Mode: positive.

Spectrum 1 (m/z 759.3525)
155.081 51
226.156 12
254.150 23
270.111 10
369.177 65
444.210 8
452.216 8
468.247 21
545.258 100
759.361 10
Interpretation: Low-mass fragments fit 155.081 C7H11N2O2+. No confident formula. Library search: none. Retention 2.3 min.

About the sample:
Species: Amycolatopsis japonicum
Acquired on: Orbitrap ID-X
Preparation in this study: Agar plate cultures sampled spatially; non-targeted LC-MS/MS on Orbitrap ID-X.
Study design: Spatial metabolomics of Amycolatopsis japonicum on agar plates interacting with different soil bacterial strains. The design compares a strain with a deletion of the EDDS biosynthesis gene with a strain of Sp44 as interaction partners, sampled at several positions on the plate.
Sample metadata: genotype: EDDS gene deletion mutant; setting: agar plate
Dataset: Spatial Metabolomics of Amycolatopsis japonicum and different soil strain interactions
